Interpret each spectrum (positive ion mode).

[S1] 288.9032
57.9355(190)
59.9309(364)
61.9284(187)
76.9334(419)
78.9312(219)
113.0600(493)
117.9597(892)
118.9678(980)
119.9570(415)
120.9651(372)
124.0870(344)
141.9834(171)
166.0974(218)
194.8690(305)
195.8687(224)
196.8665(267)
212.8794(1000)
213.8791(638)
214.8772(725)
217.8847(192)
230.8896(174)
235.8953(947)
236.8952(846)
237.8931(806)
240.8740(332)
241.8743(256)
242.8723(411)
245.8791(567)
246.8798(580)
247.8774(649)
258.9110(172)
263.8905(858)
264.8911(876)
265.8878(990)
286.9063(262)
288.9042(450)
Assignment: Likely inorganic or metal-containing ion. (p = 0.80). RT 344 s.

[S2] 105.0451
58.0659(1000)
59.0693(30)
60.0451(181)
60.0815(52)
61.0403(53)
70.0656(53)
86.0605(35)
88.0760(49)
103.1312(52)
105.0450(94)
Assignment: Best ion formula, uncertain: C6H5N2+. This ion alone may not settle the call. Some main peaks are unassigned, so the spectrum may be mixed. RT 344 s.

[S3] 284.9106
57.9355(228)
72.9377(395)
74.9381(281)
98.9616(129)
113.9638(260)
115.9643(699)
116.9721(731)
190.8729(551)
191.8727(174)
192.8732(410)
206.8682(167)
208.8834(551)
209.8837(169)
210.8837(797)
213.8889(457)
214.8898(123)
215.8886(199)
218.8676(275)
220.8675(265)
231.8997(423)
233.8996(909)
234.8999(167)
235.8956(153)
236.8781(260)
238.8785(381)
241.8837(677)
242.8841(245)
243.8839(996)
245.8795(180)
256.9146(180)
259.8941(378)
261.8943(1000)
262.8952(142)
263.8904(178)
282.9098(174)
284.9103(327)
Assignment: Likely inorganic or metal-containing ion. (p = 0.65). RT 345 s.

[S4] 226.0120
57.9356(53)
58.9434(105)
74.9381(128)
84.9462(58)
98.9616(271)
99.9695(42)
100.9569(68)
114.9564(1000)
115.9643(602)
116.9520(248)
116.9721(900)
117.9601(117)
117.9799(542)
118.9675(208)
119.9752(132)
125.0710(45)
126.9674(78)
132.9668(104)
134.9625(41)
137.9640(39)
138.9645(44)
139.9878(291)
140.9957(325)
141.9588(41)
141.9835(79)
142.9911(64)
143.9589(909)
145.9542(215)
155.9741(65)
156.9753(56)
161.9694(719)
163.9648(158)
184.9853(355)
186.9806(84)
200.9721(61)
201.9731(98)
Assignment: Likely inorganic or metal-containing ion. (p = 0.80). RT 345 s.

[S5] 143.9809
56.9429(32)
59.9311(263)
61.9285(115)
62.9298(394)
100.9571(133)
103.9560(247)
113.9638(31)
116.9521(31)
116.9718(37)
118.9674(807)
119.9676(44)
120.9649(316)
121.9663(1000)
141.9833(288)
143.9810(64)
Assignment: Likely inorganic or metal-containing ion. (p = 0.80). RT 345 s.

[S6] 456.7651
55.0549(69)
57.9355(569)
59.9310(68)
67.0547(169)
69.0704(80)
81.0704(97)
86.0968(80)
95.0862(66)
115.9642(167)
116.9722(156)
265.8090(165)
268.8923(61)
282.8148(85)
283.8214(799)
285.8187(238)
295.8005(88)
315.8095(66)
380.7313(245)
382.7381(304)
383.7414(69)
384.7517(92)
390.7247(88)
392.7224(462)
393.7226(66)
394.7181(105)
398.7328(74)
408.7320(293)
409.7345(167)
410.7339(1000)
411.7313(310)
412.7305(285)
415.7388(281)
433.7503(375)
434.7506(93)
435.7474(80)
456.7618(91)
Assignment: Likely inorganic or metal-containing ion. (p = 0.80). RT 346 s.

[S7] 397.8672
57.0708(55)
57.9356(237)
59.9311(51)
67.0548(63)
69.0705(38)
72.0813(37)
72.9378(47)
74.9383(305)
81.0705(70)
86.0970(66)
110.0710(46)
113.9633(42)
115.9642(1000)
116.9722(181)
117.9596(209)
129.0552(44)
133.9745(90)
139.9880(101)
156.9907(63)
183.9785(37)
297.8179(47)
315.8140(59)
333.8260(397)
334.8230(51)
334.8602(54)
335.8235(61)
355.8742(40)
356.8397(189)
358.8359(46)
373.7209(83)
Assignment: Likely inorganic or metal-containing ion. (p = 0.80). RT 346 s.

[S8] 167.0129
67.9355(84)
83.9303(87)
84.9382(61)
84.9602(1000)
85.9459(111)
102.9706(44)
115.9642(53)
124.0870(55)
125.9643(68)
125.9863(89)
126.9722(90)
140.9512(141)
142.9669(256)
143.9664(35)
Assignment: Likely inorganic or metal-containing ion. (p = 0.80). RT 346 s.

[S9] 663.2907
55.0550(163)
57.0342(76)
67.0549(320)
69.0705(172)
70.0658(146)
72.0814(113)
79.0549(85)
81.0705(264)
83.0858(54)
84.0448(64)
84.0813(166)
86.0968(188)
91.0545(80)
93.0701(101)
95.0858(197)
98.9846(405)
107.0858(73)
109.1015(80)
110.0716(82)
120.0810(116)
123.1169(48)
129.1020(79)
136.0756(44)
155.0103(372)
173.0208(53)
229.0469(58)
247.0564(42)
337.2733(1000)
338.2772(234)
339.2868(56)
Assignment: By mass alone: 129.1020 C6H13N2O+, 120.0810 C8H10N+, 110.0716 C5H8N3+, 109.1015 C8H13+, 107.0858 C8H11+, 95.0858 C7H11+, 93.0701 C7H9+, 91.0545 C7H7+, 86.0968 C5H12N+, 84.0813 C5H10N+, 84.0448 C4H6NO+, 83.0858 C6H11+, 81.0705 C6H9+, 72.0814 C4H10N+. RT 347 s.

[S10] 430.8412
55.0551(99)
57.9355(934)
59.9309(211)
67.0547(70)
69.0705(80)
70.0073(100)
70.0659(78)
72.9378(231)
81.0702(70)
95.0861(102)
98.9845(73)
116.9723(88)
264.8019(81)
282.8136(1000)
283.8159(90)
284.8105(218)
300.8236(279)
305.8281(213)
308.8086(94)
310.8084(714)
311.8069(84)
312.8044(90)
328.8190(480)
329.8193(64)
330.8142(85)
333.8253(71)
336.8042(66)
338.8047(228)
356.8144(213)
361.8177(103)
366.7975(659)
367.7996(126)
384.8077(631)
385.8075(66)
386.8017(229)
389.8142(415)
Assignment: Likely inorganic or metal-containing ion. (p = 0.80). RT 347 s.

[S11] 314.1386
51.9408(33)
57.9355(90)
84.9602(229)
91.0547(88) (C7H7+)
174.8998(106)
176.9004(70)
184.1119(62) (C13H14N+)
192.9108(54)
194.9110(50)
209.8758(54)
212.1070(122) (C14H14NO+)
213.1124(38)
230.1398(120)
230.8881(33)
244.8927(35)
248.9005(110)
249.8706(34)
250.9009(84)
268.0963(1000) (C16H14NO3+)
268.9109(32)
269.0995(158)
271.9150(42)
272.8847(37)
273.9165(37)
286.1071(121) (C16H16NO4+)
Assignment: Tentatively Coumarin 314, CCOC(=O)c1cc2cc3c4c(c2oc1=O)CCCN4CCC3 (C18H19NO4, [M+H]+). (p = 0.58). RT 347 s.
Candidates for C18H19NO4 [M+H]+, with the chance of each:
- Coumarin 314, CCOC(=O)c1cc2cc3c4c(c2oc1=O)CCCN4CCC3 (0.58)
- something else (0.42)

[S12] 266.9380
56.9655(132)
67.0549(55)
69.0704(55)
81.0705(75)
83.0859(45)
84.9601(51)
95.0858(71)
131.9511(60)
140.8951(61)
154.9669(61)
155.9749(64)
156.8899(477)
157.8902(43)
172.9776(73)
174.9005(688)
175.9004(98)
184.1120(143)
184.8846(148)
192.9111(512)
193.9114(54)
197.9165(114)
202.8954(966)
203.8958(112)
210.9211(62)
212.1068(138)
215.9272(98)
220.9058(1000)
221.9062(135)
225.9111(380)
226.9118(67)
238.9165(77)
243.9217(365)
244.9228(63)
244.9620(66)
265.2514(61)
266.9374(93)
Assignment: Likely inorganic or metal-containing ion. (p = 0.80). RT 348 s.

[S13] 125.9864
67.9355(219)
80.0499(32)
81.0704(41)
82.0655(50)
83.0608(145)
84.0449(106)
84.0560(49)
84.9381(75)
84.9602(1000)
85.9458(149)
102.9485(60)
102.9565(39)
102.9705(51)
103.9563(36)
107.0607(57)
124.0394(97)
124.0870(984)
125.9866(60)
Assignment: No confident match or formula. RT 348 s.

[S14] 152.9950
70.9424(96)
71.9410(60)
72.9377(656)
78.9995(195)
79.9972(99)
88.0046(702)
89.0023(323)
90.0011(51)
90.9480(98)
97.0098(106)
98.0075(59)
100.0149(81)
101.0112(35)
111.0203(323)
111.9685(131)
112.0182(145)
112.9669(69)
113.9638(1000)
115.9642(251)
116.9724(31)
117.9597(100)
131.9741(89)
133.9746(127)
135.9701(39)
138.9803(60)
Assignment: Likely inorganic or metal-containing ion. A better scan would help confirm this. (p = 0.78). RT 349 s.

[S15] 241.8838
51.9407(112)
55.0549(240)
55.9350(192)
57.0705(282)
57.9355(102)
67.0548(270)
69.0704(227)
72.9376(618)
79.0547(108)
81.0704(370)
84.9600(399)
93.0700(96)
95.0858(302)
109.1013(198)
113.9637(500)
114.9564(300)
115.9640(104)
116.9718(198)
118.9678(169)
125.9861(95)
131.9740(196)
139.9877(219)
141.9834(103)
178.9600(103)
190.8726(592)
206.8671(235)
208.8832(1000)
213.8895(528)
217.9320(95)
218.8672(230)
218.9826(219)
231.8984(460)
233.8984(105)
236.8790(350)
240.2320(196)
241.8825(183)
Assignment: Losses from the precursor: CO to 213.8895. RT 349 s.

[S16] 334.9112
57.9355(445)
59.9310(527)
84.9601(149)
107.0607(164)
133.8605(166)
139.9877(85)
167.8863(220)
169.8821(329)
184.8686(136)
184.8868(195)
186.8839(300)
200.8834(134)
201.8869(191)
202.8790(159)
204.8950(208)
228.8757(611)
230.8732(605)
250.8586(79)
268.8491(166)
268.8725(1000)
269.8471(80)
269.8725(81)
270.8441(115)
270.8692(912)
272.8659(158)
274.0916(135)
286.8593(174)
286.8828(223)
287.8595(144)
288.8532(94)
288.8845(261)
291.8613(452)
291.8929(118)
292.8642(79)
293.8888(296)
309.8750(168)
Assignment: Likely inorganic or metal-containing ion. (p = 0.80). RT 350 s.

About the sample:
Sample origin: Mus musculus
MS platform: Q Exactive
Run type: standard
Method: C8 column, positive mode, Q Exactive
Study: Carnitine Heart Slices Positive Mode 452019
